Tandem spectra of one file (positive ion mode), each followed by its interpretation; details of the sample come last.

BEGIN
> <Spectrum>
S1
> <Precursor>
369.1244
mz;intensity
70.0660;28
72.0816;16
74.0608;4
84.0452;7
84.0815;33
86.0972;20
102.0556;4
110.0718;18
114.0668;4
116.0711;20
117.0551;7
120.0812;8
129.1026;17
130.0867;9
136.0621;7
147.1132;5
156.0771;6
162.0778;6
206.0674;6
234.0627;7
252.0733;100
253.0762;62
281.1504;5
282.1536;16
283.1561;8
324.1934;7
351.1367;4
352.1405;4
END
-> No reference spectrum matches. No confident formula. Fragments with one fitting formula: 156.0771 C6H10N3O2+, 120.0812 C8H10N+, 117.0551 C5H9O3+, 116.0711 C5H10NO2+, 86.0972 C5H12N+, 84.0815 C5H10N+, 84.0452 C4H6NO+, 72.0816 C4H10N+, 70.0660 C4H8N+. Often a marker: 86.0972 (leucine or isoleucine immonium), 84.0815 (lysine or pipecolate immonium), 70.0660 (proline immonium); isomers are possible. Retention time: 512 s.

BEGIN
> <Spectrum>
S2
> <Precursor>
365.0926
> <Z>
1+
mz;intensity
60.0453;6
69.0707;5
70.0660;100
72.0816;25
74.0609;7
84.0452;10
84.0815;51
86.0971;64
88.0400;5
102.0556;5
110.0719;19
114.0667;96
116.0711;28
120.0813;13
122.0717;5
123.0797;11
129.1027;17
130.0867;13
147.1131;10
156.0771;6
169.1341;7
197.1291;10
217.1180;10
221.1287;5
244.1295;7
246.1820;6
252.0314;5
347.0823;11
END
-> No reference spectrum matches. Formula candidates: C15H17N4O5S+, score 0.28. Neutral losses: H2O to 347.0823. Fragments with one fitting formula: 156.0771 C6H10N3O2+, 147.1131 C6H15N2O2+, 120.0813 C8H10N+, 116.0711 C5H10NO2+, 86.0971 C5H12N+, 84.0815 C5H10N+, 84.0452 C4H6NO+, 74.0609 C3H8NO+, 72.0816 C4H10N+, 70.0660 C4H8N+, 69.0707 C5H9+, 60.0453 C2H6NO+. Often a marker: 86.0971 (leucine or isoleucine immonium), 84.0815 (lysine or pipecolate immonium), 70.0660 (proline immonium); isomers are possible. Retention time: 518 s.

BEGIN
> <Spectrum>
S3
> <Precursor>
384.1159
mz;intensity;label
70.0660;14;C4H8N+
72.0816;10;C4H10N+
84.0815;13;C5H10N+
86.0972;8;C5H12N+
110.0719;7;C5H8N3+
114.0667;3;
116.0711;11;C5H10NO2+
129.1027;4;C6H13N2O+
130.0867;4;C6H12NO2+
156.0771;5;C6H10N3O2+
252.0732;100;C9H10N5O4+
338.2083;13;
384.1168;11;precursor
END
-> [M+H]+ of C14H17N5O8; best candidate, uncertain: S-N6-succinyladenosine, O=C(O)CC(Nc1ncnc2c1ncn2C1OC(CO)C(O)C1O)C(=O)O. Confidence 0.66. Retention time: 512 s.
Candidates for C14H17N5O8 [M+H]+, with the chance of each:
S-N6-succinyladenosine, O=C(O)CC(Nc1ncnc2c1ncn2C1OC(CO)C(O)C1O)C(=O)O, p=66%
other, p=34%

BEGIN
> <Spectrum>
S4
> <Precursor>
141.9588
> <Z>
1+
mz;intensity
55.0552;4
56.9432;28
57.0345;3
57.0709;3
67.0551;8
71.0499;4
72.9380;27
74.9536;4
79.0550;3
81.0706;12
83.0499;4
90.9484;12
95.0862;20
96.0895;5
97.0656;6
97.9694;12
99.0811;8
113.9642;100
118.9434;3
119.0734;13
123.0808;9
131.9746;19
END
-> Likely iron adduct ion: FeC3H4NO2+. Confidence 0.97. Retention time: 512 s.

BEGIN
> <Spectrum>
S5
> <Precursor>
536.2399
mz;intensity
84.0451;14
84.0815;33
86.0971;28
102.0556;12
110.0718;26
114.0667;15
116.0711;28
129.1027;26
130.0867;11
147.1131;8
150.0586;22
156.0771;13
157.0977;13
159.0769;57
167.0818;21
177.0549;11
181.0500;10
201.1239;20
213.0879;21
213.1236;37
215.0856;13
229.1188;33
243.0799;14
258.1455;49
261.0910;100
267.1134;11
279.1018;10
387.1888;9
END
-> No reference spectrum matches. No confident formula. Fragments with one fitting formula: 159.0769 C6H11N2O3+, 156.0771 C6H10N3O2+, 147.1131 C6H15N2O2+, 116.0711 C5H10NO2+, 102.0556 C4H8NO2+, 86.0971 C5H12N+, 84.0815 C5H10N+, 84.0451 C4H6NO+. Often a marker: 86.0971 (leucine or isoleucine immonium), 84.0815 (lysine or pipecolate immonium); isomers are possible. Retention time: 513 s.

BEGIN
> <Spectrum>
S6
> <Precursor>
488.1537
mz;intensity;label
70.0659;20;C4H8N+
72.0816;13;C4H10N+
74.0608;3;
84.0451;6;C4H6NO+
84.0815;19;C5H10N+
86.0971;23;C5H12N+
102.0555;4;
110.0717;9;C5H8N3+
114.0666;5;C4H8N3O+
116.0711;17;C5H10NO2+
126.0555;3;
129.1026;10;C6H13N2O+
130.0865;7;C6H12NO2+
136.0761;3;
138.0553;4;
147.1131;4;
156.0771;6;C6H10N3O2+
194.0676;7;
213.1239;3;
256.0934;8;C10H14N3O5+
313.1046;19;
331.1154;92;
341.0994;9;
359.1102;100;C15H15N6O5+
424.1373;5;C19H18N7O5+ (loss of CH2O2 + H2O)
442.1481;27;C19H20N7O6+ (loss of CH2O2)
470.1424;13;C20H20N7O7+ (loss of H2O)
488.1545;17;precursor
END
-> Best ion formula, uncertain: C20H22N7O8+. Confidence 0.59. Retention time: 514 s.

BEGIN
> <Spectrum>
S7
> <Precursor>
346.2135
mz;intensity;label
70.0660;31;C4H8N+
72.0816;16;C4H10N+
74.0609;5;C3H8NO+
84.0452;7;C4H6NO+
84.0815;32;C5H10N+
86.0972;21;C5H12N+
88.0400;3;
110.0718;44;C5H8N3+
114.0667;4;C4H8N3O+
116.0711;21;C5H10NO2+
120.0813;6;C8H10N+
129.1027;8;C6H13N2O+
130.0867;9;C6H12NO2+
133.1016;8;C10H13+
136.0760;3;
137.0965;9;C9H13O+
147.1130;4;C6H15N2O2+
156.0771;100;C6H10N3O2+
175.1200;3;
187.1449;4;
328.2131;6;
346.2137;55;precursor
END
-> Likely formula C19H27N3O3 ([M+H]+, ion C19H28N3O3+). Class: Carboxylic acids and derivatives. Confidence 0.76. Retention time: 516 s.

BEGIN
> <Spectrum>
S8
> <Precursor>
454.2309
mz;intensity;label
70.0659;31;C4H8N+
72.0816;14;C4H10N+
84.0451;6;C4H6NO+
84.0815;14;C5H10N+
86.0607;4;
86.0971;14;C5H12N+
101.0714;4;
110.0718;8;C5H8N3+
114.0554;12;C5H8NO2+
114.0667;3;
116.0711;18;C5H10NO2+
129.1027;6;C6H13N2O+
130.0867;5;C6H12NO2+
131.0818;10;C5H11N2O2+
136.0762;3;
156.0771;4;C6H10N3O2+
180.0778;4;
197.0924;4;
213.1237;100;C10H17N2O3+
225.0868;10;
242.1138;4;
378.0974;3;
420.1454;3;
454.2286;6;precursor
END
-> Likely formula C20H31N5O7 ([M+H]+, ion C20H32N5O7+). Class: Polypeptides. Confidence 0.90. Retention time: 517 s.
Candidates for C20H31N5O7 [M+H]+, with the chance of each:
CC(=O)NC(C)C(=O)NC(CCC(N)=O)C(=O)N1CCCC1C(=O)N1CCCC1C(=O)O (in silico), p=22%
other, p=78%

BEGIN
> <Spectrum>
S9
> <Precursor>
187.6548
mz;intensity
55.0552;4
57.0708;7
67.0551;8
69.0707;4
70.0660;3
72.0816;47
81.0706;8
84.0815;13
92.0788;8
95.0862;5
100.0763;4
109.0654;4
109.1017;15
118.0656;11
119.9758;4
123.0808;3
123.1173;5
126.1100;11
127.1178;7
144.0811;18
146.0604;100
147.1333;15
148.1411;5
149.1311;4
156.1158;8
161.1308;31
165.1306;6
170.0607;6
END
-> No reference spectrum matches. No confident formula. Retention time: 510 s.

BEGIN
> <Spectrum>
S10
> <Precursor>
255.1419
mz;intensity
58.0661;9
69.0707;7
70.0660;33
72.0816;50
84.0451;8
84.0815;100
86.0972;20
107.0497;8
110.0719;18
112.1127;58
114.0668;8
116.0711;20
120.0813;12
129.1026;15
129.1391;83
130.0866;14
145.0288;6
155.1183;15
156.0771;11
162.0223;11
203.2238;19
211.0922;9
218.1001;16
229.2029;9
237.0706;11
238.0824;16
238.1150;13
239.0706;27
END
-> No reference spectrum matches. No confident formula. Neutral losses: NH3 to 238.1150. Fragments with one fitting formula: 129.1391 C7H17N2+, 116.0711 C5H10NO2+, 86.0972 C5H12N+, 84.0815 C5H10N+, 84.0451 C4H6NO+, 72.0816 C4H10N+, 70.0660 C4H8N+, 69.0707 C5H9+, 58.0661 C3H8N+. Often a marker: 86.0972 (leucine or isoleucine immonium), 84.0815 (lysine or pipecolate immonium), 70.0660 (proline immonium); isomers are possible. Retention time: 513 s.

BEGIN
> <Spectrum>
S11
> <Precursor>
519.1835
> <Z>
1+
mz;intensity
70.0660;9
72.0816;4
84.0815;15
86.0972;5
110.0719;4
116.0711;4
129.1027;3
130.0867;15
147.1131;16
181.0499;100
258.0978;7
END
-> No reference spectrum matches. No confident formula. Fragments with one fitting formula: 147.1131 C6H15N2O2+, 86.0972 C5H12N+, 84.0815 C5H10N+, 70.0660 C4H8N+. Retention time: 511 s.

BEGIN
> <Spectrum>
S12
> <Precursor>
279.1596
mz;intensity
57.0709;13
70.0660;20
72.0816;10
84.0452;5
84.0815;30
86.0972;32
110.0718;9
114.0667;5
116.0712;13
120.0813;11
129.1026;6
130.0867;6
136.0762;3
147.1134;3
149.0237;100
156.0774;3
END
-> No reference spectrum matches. No confident formula. Fragments with one fitting formula: 120.0813 C8H10N+, 116.0712 C5H10NO2+, 86.0972 C5H12N+, 84.0815 C5H10N+, 84.0452 C4H6NO+, 72.0816 C4H10N+, 70.0660 C4H8N+, 57.0709 C4H9+. Often a marker: 86.0972 (leucine or isoleucine immonium), 84.0815 (lysine or pipecolate immonium), 70.0660 (proline immonium); isomers are possible. Retention time: 513 s.

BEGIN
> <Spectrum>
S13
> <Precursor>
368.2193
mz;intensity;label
70.0660;12;C4H8N+
72.0816;7;C4H10N+
84.0451;3;C4H6NO+
84.0815;15;C5H10N+
86.0971;11;C5H12N+
88.0401;2;C3H6NO2+
95.0610;3;C5H7N2+
102.0555;2;C4H8NO2+
110.0718;14;C5H8N3+
112.0875;3;C5H10N3+
114.0667;3;C4H8N3O+
116.0711;9;C5H10NO2+
117.0551;2;C5H9O3+
120.0813;3;C8H10N+
129.1026;5;C6H13N2O+
130.0867;5;C6H12NO2+
136.0762;3;C8H10NO+
147.1130;3;C6H15N2O2+
156.0771;10;C6H10N3O2+
208.0606;3;C10H10NO4+
209.1405;3;C9H21O5+
234.0624;2;
252.0733;34;
282.1536;2;
322.2132;24;C17H28N3O3+ (loss of CH2O2)
324.2289;3;C17H30N3O3+ (loss of CO2)
350.1723;6;
368.2185;100;precursor
END
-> Best ion formula, uncertain: C18H30N3O5+. Confidence 0.51. Retention time: 517 s.

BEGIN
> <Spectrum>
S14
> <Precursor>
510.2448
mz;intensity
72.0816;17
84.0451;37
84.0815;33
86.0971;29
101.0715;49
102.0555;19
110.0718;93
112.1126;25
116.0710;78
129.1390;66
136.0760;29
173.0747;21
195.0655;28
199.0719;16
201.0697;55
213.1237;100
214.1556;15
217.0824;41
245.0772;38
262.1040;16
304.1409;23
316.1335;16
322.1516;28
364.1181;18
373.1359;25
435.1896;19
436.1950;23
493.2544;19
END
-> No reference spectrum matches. No confident formula. Fragments with one fitting formula: 129.1390 C7H17N2+, 116.0710 C5H10NO2+, 112.1126 C7H14N+, 102.0555 C4H8NO2+, 101.0715 C4H9N2O+, 86.0971 C5H12N+, 84.0815 C5H10N+, 84.0451 C4H6NO+, 72.0816 C4H10N+. Often a marker: 86.0971 (leucine or isoleucine immonium), 84.0815 (lysine or pipecolate immonium), 84.0451 (glutamate or glutamine fragment); isomers are possible. Retention time: 516 s.

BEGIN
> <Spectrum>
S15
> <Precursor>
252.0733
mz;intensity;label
56.0504;3;C3H6N+
60.0565;4;
70.0660;17;
72.0816;10;
74.0608;3;
84.0451;5;C4H6NO+
84.0815;43;
85.0847;3;
86.0971;15;
110.0718;9;C5H8N3+
114.0667;6;
116.0711;10;
120.0813;9;
129.1027;7;
130.0655;6;
130.0866;9;
136.0621;26;C5H6N5+
147.1131;4;
156.0773;4;C6H10N3O2+ (loss of C3N2O2)
162.0777;29;C7H8N5+ (loss of C2H2O4)
175.1197;3;
188.0570;9;C8H6N5O+ (loss of CH2O2 + H2O)
192.0520;18;C7H6N5O2+ (loss of C2H4O2)
193.1342;12;
206.0677;18;C8H8N5O2+ (loss of CH2O2)
234.0626;17;C9H8N5O3+ (loss of H2O)
234.1249;4;
252.0731;100;precursor
END
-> Ion formula C9H10N5O4+; adduct and structure open. Class: Carboxylic acids and derivatives. Confidence 1.00. Retention time: 511 s.

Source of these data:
Species: Mus musculus
Mass spectrometer: Q-Exactive
Study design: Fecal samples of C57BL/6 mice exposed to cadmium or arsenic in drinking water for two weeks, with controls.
Medium: drinking water
Time: 2 weeks exposure
Material: feces
Strain: C57BL/6
Method: nanoLC Q-Exactive positive DDA
Dataset: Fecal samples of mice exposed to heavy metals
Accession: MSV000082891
